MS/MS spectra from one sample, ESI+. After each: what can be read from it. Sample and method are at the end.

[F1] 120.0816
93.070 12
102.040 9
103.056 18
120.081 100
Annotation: The ion is C8H10N+. A better scan would help confirm this. Elutes at 32 s.

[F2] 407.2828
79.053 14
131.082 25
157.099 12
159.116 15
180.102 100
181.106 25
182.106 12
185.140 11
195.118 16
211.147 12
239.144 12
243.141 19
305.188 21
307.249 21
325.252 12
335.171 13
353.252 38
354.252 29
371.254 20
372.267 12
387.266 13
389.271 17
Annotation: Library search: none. No formula scored well. Losses from the precursor: H2O to 389.271, 3 H2O to 353.252. By mass alone: 159.116 C12H15+. Elutes at 179 s.

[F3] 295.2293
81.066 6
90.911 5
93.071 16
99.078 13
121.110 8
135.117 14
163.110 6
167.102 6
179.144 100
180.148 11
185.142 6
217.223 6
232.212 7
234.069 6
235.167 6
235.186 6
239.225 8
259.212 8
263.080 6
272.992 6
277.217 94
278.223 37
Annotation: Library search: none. No formula scored well. Losses from the precursor: H2O to 277.217. Elutes at 296 s.

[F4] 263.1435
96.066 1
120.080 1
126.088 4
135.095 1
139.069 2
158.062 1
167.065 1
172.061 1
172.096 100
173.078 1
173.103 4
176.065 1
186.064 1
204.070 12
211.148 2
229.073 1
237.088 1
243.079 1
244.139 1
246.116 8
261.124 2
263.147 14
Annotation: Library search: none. Formula candidates: C11H23N2O3S+ (40% of fragment height). Losses from the precursor: C3H9N to 204.070. Elutes at 42 s.

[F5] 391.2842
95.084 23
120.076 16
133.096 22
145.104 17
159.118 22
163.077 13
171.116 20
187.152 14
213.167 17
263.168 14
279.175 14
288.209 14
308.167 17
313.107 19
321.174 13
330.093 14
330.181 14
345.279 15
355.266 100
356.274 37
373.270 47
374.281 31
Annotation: Tentative composition C24H39O4+. A better scan would help confirm this. Some main peaks are unassigned, so the spectrum may be mixed. Elutes at 176 s.

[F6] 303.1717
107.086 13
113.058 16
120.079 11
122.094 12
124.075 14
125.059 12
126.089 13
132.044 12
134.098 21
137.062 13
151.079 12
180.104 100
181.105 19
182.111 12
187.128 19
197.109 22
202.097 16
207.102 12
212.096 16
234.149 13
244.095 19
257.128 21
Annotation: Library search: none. No formula scored well. By mass alone: 107.086 C8H11+. Elutes at 161 s.

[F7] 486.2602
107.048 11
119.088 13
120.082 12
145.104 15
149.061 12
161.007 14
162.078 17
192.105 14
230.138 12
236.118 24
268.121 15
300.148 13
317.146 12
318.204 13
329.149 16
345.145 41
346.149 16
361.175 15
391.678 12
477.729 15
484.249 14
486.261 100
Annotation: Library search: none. No formula scored well. By mass alone: 120.082 C8H10N+. Often a marker: 120.082 (phenylalanine immonium); isomers are possible. Elutes at 192 s.
